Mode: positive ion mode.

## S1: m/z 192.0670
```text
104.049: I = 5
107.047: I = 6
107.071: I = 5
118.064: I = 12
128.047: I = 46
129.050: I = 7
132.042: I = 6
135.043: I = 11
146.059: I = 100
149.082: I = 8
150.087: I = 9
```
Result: [M+H]+ of C10H9NO3, probably (2-oxo-2,3-dihydro-1H-indol-3-yl)acetic acid, O=C(O)CC1C(O)=Nc2ccccc21. Likely class: Indoles and derivatives. tR 152 s.
Ranked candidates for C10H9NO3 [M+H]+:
(2-oxo-2,3-dihydro-1H-indol-3-yl)acetic acid, O=C(O)CC1C(O)=Nc2ccccc21 (0.86)
something else (0.14)

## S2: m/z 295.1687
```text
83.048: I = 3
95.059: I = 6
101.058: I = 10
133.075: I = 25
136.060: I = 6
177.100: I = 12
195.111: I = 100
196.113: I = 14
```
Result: Ion formula probably C15H23N2O4+. tR 140 s.

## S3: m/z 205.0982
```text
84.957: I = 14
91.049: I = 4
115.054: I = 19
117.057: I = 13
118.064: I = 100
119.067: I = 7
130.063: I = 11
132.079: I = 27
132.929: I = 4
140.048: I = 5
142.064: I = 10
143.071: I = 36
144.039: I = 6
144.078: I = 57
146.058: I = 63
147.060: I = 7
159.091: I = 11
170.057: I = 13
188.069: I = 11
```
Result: [M+H]+ of C11H12N2O2, probably Tryptophan, NC(Cc1c[nH]c2ccccc12)C(=O)O. Likely class: Indoles and derivatives. tR 56 s.
Ranked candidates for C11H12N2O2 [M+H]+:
Tryptophan, NC(Cc1c[nH]c2ccccc12)C(=O)O (0.71)
something else (0.29)

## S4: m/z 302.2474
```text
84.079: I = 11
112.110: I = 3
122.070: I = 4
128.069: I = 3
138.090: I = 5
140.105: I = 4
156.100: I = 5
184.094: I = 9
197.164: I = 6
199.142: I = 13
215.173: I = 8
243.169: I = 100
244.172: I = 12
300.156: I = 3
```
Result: Ion formula probably C15H32N3O3+. tR 14 s.

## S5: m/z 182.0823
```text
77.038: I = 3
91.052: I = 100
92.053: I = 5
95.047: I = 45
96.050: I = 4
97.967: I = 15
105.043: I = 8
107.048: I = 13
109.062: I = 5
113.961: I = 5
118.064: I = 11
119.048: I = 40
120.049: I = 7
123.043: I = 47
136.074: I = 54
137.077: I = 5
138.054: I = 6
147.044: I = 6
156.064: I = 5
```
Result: [M+H]+ of C9H11NO3, probably Tyrosine, NC(Cc1ccc(O)cc1)C(=O)O. Likely class: Carboxylic acids and derivatives. tR 21 s.
Ranked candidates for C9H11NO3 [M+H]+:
Tyrosine, NC(Cc1ccc(O)cc1)C(=O)O (0.89)
something else (0.11)

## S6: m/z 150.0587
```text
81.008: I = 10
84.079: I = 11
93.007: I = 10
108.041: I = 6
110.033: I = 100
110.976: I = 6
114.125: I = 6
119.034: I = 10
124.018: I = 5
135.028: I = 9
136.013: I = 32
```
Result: Ion formula probably C5H12NO2S+. Much of the strong signal is not assigned to this ion. tR 20 s.

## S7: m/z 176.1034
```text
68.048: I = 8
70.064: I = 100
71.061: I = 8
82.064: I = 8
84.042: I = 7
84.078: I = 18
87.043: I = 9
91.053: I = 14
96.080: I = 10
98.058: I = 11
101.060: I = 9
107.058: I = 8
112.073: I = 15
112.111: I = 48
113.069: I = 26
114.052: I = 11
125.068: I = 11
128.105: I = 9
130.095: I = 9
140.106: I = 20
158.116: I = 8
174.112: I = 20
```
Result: Ion formula probably C6H14N3O3+. This scan alone may not settle the call. tR 15 s.

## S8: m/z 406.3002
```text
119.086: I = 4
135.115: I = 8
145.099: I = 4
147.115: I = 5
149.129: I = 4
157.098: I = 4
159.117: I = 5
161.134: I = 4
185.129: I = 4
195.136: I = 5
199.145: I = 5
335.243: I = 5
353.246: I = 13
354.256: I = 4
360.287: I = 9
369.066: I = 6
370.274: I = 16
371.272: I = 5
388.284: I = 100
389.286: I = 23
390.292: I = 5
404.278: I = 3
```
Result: Fragments: 388.284 C24H38NO3+, 370.274 C24H36NO2+. Ion C24H40NO4+, likely [M+H]+ of C24H39NO4; structure open. Likely class: Steroids and steroid derivatives. tR 248 s.
Ranked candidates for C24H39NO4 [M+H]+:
CC(CCC(=O)O)C1CCC2C3C(=NO)CC4CC(O)CCC4(C)C3CCC12C (0.13)
CC(CCC(=O)O)C1CCC2C3NC(=O)CC4CC(O)CCC4(C)C3CCC12C (0.10)
CC(CCC(=O)O)C1CCC2C3CCC4CC(O)CCC4(C)C3CC(=O)NC12C (0.06)
CC(CCC(=O)O)C1CCC2C3C(N)C(=O)C4CC(O)CCC4(C)C3CCC12C (in silico) (0.06)
CC(CCC(=O)O)C1CCC2C1(C)CCC1C3(C)CCC(O)CC3CC(=O)C12N (0.04)
something else (0.61)

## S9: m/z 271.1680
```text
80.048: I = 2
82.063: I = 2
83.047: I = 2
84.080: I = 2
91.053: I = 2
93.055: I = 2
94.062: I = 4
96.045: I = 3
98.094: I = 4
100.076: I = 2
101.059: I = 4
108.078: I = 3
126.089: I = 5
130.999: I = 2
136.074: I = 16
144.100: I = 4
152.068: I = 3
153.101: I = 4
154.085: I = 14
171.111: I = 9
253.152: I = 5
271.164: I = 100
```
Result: Ion C13H23N2O4+, likely [M+H]+ of C13H22N2O4; structure open. tR 147 s.
Ranked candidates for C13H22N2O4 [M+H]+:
O=C(O)CCCCN=CCC=NCCCCC(=O)O (in silico) (0.10)
something else (0.90)

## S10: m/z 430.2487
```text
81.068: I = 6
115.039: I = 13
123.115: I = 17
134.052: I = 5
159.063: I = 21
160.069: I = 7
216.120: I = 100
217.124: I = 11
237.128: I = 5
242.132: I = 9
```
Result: Peaks explained: 216.120 C10H18NO4+, 159.063 C7H11O4+, 123.115 C9H15+. [M+H]+ of C21H35NO8, probably COC(=O)CCC(=O)OCCN1C(C)(C)CC(OC(=O)CCC(=O)OC)CC1(C)C. Likely class: Carboxylic acids and derivatives. tR 206 s.
Ranked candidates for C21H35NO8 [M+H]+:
COC(=O)CCC(=O)OCCN1C(C)(C)CC(OC(=O)CCC(=O)OC)CC1(C)C (0.77)
something else (0.23)

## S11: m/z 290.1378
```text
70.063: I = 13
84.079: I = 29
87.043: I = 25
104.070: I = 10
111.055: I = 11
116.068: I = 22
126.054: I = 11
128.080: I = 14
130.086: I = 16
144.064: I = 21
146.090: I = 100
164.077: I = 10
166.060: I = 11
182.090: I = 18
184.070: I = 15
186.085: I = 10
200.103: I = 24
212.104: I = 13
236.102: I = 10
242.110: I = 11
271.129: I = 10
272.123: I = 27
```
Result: Ion formula probably C11H20N3O6+. tR 16 s.

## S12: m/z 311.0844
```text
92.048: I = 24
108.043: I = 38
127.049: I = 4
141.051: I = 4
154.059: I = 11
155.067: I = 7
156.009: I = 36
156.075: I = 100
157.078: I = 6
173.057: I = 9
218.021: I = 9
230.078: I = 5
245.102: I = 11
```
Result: [M+H]+ of C12H14N4O4S, probably Sulfadimethoxine, COc1cc(NS(=O)(=O)c2ccc(N)cc2)nc(OC)n1. Likely class: Benzene and substituted derivatives. tR 233 s.
Ranked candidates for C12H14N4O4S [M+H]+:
Sulfadimethoxine, COc1cc(NS(=O)(=O)c2ccc(N)cc2)nc(OC)n1 (0.79)
sulphamoprine, COc1cc(OC)nc(NS(=O)(=O)c2ccc(N)cc2)n1 (0.09)
Sulfadoxine, COc1ncnc(NS(=O)(=O)c2ccc(N)cc2)c1OC (0.05)
something else (0.07)

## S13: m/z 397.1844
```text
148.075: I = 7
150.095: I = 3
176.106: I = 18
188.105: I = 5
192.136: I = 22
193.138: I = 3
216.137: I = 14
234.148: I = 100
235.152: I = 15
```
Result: Ion formula probably C19H29N2O5S+. tR 217 s.

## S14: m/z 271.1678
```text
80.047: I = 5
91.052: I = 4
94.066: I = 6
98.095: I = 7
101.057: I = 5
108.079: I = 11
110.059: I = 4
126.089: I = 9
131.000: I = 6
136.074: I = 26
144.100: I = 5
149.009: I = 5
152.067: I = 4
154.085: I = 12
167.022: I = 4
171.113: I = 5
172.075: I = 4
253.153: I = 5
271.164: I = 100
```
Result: Ion formula probably C13H23N2O4+. This scan alone may not settle the call. tR 119 s.

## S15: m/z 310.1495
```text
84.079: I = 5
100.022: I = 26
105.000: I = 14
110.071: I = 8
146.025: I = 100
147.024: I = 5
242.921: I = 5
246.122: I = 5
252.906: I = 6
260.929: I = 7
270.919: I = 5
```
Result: Ion formula probably C16H24NO3S+. tR 138 s.
Ranked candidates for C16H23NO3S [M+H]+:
CCC(C)(C)c1ccc(OCC2NC(C(=O)O)CS2)cc1 (0.09)
Cc1ccc(C(C)(C)C)c(OCC2NC(C(=O)O)CS2)c1 (0.08)
something else (0.83)

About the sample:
Species: Mus musculus
MS platform: maXis
Material: feces
Genotype: TH-Cre
Treatment: activating DREADD virus with C21
Time: day 5 of C21
